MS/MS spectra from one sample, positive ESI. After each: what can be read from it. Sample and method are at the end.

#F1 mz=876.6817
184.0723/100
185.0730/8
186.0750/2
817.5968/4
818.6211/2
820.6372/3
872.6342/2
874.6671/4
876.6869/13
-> C52H95NO7P+; most likely C52H94NO7P as [M+H]+. No structure assigned. Estimated probability 0.86. RT = 593 s

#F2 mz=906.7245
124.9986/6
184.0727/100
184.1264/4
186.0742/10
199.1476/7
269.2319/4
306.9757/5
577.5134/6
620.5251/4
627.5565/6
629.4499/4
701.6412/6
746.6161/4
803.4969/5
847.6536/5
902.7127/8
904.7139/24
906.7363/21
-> C54H101NO7P+; most likely C54H100NO7P as [M+H]+. No structure assigned. A better scan would help confirm this. Estimated probability 0.86. RT = 595 s.
Assigned peaks: m/z 124.9986 C2H6O4P+; m/z 199.1476 C15H19+; m/z 577.5134 C37H69O4+; m/z 629.4499 C35H66O7P+; m/z 701.6412 C46H85O4+; m/z 746.6161 C46H85NO4P+; m/z 847.6536 C51H92O7P+ loss of C3H9N

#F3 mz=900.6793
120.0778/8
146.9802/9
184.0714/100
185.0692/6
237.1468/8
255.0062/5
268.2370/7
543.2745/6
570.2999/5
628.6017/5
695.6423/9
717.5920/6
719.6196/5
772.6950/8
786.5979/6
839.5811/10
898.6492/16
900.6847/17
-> Tentatively the lipid PC O-46:8 (C54H94NO7P, [M+H]+). Estimated probability 0.51. RT = 598 s.
Assigned peaks: m/z 237.1468 C14H21O3+; m/z 772.6950 C53H90NO2+; m/z 900.6847 C54H95NO7P+ (precursor)

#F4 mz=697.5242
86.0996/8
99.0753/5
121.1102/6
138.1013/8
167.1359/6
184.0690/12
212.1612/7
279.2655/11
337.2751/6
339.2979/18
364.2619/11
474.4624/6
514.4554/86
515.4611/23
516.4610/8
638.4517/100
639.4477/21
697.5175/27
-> Ion formula C37H75N2NaO6P+; adduct and structure open. RT = 600 s

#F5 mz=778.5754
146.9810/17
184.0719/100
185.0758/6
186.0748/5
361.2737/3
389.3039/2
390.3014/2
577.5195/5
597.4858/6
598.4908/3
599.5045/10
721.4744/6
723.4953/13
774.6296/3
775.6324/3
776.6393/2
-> C45H81NO7P+; most likely C45H80NO7P as [M+H]+. No structure assigned. Estimated probability 0.74. RT = 604 s

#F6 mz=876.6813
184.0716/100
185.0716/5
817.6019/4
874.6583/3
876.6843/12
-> C52H95NO7P+; most likely C52H94NO7P as [M+H]+. No structure assigned. Estimated probability 0.87. RT = 607 s.
Assigned peaks: m/z 817.6019 C49H86O7P+ loss of C3H9N; m/z 876.6843 C52H95NO7P+ (precursor)

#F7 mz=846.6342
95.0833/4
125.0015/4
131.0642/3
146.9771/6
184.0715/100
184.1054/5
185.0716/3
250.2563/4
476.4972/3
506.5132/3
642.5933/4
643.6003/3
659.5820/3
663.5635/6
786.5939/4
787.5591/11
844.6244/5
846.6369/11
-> Probably PC O-42:7, C50H88NO7P, as [M+H]+. A better scan would help confirm this. Estimated probability 0.70. RT = 609 s.
Assigned peaks: m/z 787.5591 C47H80O7P+ loss of C3H9N; m/z 846.6369 C50H89NO7P+ (precursor)

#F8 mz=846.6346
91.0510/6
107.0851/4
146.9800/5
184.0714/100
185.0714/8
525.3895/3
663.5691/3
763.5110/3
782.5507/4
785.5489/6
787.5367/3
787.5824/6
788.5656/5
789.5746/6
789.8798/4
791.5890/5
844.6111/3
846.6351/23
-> Tentatively the lipid PC O-42:7 (C50H88NO7P, [M+H]+). A better scan would help confirm this. Estimated probability 0.69. RT = 618 s.
Assigned peaks: m/z 789.5746 C47H82O7P+ loss of C3H7N; m/z 791.5890 C47H84O7P+ loss of C3H5N; m/z 846.6351 C50H89NO7P+ (precursor)

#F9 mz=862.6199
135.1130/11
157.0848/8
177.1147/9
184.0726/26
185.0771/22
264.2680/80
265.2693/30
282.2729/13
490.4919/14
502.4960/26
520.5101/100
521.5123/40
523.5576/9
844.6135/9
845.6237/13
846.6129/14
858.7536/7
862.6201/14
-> Tentatively the lipid Hex2Cer 34:1;O2 (C46H87NO13, [M+H]+). RT = 640 s

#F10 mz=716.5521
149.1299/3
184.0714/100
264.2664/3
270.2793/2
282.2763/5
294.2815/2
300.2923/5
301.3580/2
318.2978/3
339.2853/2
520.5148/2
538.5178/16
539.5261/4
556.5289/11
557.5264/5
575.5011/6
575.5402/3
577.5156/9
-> C40H79NO7P+; most likely C40H78NO7P as [M+H]+. No structure assigned. A better scan would help confirm this. Estimated probability 0.78. RT = 642 s.
Assigned peaks: m/z 282.2763 C18H36NO+; m/z 538.5178 C34H68NO3+; m/z 557.5264 C38H69O2+; m/z 575.5011 C37H67O4+; m/z 577.5156 C37H69O4+

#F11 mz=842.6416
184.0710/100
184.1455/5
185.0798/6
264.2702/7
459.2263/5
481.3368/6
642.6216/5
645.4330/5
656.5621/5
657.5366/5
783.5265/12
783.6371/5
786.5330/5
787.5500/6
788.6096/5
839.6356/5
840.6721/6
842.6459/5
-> Ion formula probably C47H90N2O8P+. RT = 642 s

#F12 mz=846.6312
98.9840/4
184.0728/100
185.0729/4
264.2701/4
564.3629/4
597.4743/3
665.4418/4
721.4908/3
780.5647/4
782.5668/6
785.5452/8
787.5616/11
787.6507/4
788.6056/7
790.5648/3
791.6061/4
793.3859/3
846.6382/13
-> Tentatively the lipid PC O-42:7 (C50H88NO7P, [M+H]+). A better scan would help confirm this. Estimated probability 0.64. RT = 646 s.
Assigned peaks: m/z 787.5616 C47H80O7P+ loss of C3H9N; m/z 846.6382 C50H89NO7P+ (precursor)

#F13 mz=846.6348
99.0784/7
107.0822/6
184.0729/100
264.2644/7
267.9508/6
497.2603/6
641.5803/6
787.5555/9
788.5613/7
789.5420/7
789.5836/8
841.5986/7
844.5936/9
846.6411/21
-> Tentatively the lipid PC O-42:7 (C50H88NO7P, [M+H]+). A better scan would help confirm this. Estimated probability 0.68. RT = 648 s.
Assigned peaks: m/z 497.2603 C26H42O7P+; m/z 641.5803 C43H77O3+; m/z 787.5555 C47H80O7P+ loss of C3H9N

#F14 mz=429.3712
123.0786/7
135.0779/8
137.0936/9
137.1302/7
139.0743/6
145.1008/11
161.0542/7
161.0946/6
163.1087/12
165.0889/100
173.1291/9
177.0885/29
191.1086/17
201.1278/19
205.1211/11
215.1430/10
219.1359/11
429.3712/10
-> C29H49O2+; most likely C29H48O2 as [M+H]+. No structure assigned. Estimated probability 0.84. RT = 649 s.
Assigned peaks: m/z 123.0786 C8H11O+; m/z 139.0743 C8H11O2+; m/z 145.1008 C11H13+; m/z 161.0946 C11H13O+; m/z 165.0889 C10H13O2+; m/z 177.0885 C11H13O2+; m/z 205.1211 C13H17O2+; m/z 219.1359 C14H19O2+; m/z 429.3712 C29H49O2+ (precursor)
Structure candidates for C29H48O2 [M+H]+, most likely first: C=C(C)CCCC(C)CCCC(C)CCCC1(C)CCc2c(C)c(O)c(C)c(C)c2O1 (30%); C=C(C)C(CCC(C)CCCC(C)C)CCC1(C)CCc2c(C)c(O)c(C)c(C)c2O1 (4%); other (66%)

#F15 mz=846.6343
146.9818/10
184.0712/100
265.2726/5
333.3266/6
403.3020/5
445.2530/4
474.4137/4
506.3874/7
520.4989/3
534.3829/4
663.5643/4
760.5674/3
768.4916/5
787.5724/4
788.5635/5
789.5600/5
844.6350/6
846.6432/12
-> Tentatively the lipid PC O-42:7 (C50H88NO7P, [M+H]+). A better scan would help confirm this. Estimated probability 0.66. RT = 649 s

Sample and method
Source: Homo sapiens
Acquired on: maXis
Extract: ethyl acetate and methanol
Method: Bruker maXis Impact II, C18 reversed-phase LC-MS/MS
Material: sputum
Clinical group: cystic fibrosis
Project: Longitudinal CF Sputum Samples
